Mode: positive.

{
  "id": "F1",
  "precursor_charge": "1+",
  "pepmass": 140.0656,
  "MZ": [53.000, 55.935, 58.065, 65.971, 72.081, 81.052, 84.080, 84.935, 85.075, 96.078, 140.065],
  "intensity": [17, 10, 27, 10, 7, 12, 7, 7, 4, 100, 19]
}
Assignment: Reads as inorganic or metal-containing ion. A better scan would help confirm this. RT 4.0 min.

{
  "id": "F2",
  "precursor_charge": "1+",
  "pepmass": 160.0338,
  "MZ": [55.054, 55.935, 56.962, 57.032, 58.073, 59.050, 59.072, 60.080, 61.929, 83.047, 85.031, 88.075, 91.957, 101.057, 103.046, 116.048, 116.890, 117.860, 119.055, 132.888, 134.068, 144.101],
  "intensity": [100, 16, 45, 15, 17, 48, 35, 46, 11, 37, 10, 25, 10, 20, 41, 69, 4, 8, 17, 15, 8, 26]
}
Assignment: Small ions: 57.032 C3H5O+. RT 4.0 min.

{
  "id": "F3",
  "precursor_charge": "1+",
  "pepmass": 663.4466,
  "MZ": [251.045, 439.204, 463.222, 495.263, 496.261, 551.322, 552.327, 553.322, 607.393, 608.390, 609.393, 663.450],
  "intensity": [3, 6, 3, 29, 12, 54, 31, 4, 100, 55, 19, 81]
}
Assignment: Likely formula C42H63O4P ([M+H]+, ion C42H64O4P+). A better scan would help confirm this. RT 3.8 min.
Peak formulas, by exact mass: 439.204 C26H32O4P+; 495.263 C30H40O4P+; 551.322 C34H48O4P+; 607.393 C38H56O4P+ (C4H8 lost); 663.450 C42H64O4P+ (precursor)
Chance of each structure for C42H63O4P [M+H]+: Tris(2,4-di-tert-butylphenyl)phosphate, CC(C)(C)c1ccc(OP(=O)(Oc2ccc(C(C)(C)C)cc2C(C)(C)C)Oc2ccc(C(C)(C)C)cc2C(C)(C)C)c(C(C)(C)C)c1: 0.24; tris[3,5-di(butan-2-yl)phenyl] phosphate, CCC(C)c1cc(OP(=O)(Oc2cc(C(C)CC)cc(C(C)CC)c2)Oc2cc(C(C)CC)cc(C(C)CC)c2)cc(C(C)CC)c1: 0.03; tris(2,6-ditert-butylphenyl) phosphate, CC(C)(C)c1cccc(C(C)(C)C)c1OP(=O)(Oc1c(C(C)(C)C)cccc1C(C)(C)C)Oc1c(C(C)(C)C)cccc1C(C)(C)C: 0.03; not listed: 0.70

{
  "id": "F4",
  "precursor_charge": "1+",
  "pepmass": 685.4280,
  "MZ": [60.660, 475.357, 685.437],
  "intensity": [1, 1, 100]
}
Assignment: Composition C42H63NaO4P+; not identified further. Another ion of the same compound would help confirm this. RT 3.8 min.

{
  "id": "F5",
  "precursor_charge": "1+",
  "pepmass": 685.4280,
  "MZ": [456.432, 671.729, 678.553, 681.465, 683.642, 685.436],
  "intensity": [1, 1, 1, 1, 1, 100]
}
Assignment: Tentative composition C42H63NaO4P+. Another ion of the same compound would help confirm this. RT 3.9 min.

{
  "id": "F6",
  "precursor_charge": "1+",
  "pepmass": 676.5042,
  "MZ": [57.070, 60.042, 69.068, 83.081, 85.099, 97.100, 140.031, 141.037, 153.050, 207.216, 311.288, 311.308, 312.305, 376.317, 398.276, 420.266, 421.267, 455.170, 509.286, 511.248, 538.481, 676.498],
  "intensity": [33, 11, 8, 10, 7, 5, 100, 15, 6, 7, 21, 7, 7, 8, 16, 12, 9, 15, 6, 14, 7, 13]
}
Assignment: Small ions: 97.100 C7H13+, 85.099 C6H13+, 69.068 C5H9+, 57.070 C4H9+. RT 3.9 min.

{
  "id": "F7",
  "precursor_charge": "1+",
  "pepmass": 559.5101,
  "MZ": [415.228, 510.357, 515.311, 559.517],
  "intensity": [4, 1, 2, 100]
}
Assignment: Composition C34H68N2NaO2+; not identified further. Another ion of the same compound would help confirm this. RT 3.9 min.

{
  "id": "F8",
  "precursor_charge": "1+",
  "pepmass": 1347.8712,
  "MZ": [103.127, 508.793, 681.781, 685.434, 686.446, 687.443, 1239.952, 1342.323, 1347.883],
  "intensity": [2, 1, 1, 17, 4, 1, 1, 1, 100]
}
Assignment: Composition C84H126NaO8P2+; not identified further. Another ion of the same compound would help confirm this. RT 3.8 min.

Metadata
Source: Antarctic bacteria
Acquired on: Agilent QTOF
Sample metadata: medium: CGA; treatment: untreated control
Project: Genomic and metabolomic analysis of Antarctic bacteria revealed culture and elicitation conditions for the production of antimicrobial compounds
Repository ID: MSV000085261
